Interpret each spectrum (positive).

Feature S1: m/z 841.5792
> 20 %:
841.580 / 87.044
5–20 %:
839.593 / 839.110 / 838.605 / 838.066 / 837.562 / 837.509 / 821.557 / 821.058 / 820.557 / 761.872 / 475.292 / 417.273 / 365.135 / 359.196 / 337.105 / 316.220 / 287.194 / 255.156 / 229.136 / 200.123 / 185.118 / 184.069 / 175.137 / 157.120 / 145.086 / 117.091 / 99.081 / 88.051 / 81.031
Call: Small ions: 99.081 C6H11O+, 87.044 C4H7O2+. RT = 9.1 min

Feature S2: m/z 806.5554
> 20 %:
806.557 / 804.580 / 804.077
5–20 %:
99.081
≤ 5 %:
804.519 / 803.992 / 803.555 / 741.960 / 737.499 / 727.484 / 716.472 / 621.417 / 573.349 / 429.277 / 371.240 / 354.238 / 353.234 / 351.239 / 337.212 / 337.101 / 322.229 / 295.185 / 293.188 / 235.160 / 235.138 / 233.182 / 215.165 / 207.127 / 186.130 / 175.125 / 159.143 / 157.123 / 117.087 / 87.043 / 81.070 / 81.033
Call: Small ions: 157.123 C9H17O2+, 99.081 C6H11O+, 87.043 C4H7O2+, 81.070 C6H9+. RT = 9.4 min

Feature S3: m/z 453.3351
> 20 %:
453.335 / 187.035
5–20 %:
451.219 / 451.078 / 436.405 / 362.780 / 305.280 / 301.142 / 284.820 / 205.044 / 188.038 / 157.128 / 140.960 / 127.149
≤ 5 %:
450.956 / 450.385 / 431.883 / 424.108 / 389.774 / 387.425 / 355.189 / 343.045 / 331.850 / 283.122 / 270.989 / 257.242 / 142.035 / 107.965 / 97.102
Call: Tentative composition C30H45O3+. A better scan would help confirm this. RT = 9.2 min

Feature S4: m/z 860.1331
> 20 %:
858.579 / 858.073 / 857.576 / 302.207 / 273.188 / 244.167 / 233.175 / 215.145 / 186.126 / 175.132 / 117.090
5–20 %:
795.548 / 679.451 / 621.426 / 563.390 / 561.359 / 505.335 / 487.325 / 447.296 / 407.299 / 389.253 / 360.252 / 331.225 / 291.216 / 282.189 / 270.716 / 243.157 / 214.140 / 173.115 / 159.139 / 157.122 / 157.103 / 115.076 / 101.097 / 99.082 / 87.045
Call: Small ions: 115.076 C6H11O2+, 101.097 C6H13O+. RT = 9.1 min

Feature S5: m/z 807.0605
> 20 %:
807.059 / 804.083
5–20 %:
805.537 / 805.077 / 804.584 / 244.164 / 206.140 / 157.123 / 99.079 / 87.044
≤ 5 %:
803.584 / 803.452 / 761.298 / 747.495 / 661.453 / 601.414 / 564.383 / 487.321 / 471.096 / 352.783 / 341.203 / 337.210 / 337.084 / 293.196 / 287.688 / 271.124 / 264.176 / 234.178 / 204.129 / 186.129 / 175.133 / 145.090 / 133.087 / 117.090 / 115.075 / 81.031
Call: Small ions: 157.123 C9H17O2+, 133.087 C6H13O3+, 87.044 C4H7O2+. RT = 9.4 min

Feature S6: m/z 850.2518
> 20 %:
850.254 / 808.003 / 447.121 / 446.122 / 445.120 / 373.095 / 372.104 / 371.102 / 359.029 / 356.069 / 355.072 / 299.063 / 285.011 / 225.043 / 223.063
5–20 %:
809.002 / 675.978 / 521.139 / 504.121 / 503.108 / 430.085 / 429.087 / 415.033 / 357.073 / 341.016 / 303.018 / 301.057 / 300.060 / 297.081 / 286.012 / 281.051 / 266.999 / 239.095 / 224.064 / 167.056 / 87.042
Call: Reads as siloxane background ion. RT = 9.4 min

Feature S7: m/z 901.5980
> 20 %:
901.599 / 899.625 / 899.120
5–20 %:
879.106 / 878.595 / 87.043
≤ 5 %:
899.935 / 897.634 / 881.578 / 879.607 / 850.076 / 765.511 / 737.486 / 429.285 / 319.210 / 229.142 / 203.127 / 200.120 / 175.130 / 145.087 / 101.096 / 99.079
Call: Small ions: 145.087 C7H13O3+, 87.043 C4H7O2+. RT = 9.5 min

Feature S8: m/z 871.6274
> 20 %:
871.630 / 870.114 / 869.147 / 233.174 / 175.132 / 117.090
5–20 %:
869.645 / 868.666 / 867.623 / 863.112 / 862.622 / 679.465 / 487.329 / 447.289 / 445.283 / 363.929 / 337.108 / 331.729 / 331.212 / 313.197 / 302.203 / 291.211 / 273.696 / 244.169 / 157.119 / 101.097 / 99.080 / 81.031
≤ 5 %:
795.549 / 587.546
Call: Small ions: 101.097 C6H13O+, 99.080 C6H11O+. RT = 9.0 min

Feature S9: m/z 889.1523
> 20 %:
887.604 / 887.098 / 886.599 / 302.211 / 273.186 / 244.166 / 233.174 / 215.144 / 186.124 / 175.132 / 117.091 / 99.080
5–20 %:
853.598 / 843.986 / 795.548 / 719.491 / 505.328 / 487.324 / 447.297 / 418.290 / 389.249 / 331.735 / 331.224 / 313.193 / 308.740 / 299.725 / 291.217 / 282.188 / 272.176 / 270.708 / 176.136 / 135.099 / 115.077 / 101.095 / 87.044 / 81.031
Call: Small ions: 117.091 C6H13O2+, 99.080 C6H11O+, 87.044 C4H7O2+. RT = 9.3 min

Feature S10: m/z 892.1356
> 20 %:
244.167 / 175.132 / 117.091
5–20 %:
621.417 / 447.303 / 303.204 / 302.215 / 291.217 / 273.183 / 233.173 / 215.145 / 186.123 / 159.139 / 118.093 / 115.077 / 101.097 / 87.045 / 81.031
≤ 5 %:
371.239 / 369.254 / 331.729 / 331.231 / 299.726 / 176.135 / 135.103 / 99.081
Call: Small ions: 159.139 C9H19O2+, 101.097 C6H13O+, 87.045 C4H7O2+. RT = 9.2 min

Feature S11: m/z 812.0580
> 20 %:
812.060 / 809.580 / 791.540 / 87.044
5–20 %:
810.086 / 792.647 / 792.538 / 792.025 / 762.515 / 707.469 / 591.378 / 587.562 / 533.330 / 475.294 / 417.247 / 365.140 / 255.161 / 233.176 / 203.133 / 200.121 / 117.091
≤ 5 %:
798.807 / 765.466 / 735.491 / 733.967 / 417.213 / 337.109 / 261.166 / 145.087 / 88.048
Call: Small ions: 117.091 C6H13O2+, 87.044 C4H7O2+. RT = 9.0 min

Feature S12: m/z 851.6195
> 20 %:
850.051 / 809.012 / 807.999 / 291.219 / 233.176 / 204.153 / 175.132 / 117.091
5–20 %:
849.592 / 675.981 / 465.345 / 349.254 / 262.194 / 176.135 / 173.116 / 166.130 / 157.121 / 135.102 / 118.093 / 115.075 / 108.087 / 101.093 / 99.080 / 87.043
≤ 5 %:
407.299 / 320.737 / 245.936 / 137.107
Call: Small ions: 135.102 C6H15O3+, 117.091 C6H13O2+, 87.043 C4H7O2+. RT = 9.1 min

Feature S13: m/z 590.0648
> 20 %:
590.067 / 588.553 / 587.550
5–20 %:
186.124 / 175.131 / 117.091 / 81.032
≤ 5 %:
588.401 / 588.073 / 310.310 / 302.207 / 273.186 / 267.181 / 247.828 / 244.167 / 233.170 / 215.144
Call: Reads as inorganic or metal-containing ion. RT = 9.1 min

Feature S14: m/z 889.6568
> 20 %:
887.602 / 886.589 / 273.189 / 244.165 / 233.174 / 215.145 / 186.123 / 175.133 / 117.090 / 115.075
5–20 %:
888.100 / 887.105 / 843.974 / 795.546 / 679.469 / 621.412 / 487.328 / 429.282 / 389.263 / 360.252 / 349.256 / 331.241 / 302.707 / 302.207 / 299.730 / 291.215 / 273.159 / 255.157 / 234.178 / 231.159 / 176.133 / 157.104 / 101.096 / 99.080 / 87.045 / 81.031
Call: Small ions: 115.075 C6H11O2+, 101.096 C6H13O+, 99.080 C6H11O+. RT = 9.3 min

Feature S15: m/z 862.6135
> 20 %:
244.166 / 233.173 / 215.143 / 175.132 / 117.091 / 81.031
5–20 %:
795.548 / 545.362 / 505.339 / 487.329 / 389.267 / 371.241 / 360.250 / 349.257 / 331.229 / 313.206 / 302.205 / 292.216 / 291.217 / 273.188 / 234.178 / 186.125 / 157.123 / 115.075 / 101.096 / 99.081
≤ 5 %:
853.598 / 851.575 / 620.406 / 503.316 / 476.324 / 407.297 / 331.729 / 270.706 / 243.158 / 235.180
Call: Small ions: 157.123 C9H17O2+, 117.091 C6H13O2+, 115.075 C6H11O2+, 99.081 C6H11O+. RT = 9.1 min

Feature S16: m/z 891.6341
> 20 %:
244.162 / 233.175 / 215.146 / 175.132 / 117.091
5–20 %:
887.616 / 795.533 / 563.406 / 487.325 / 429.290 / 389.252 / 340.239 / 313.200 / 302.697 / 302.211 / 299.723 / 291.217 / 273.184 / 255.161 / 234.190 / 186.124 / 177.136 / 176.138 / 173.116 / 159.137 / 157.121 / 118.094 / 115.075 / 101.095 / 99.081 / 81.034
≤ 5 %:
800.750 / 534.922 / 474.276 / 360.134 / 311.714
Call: Small ions: 117.091 C6H13O2+, 99.081 C6H11O+, 81.034 C5H5O+. RT = 9.2 min

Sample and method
Mass spectrometer: maXis
Run type: blank
Project: Danone fermentation study
MassIVE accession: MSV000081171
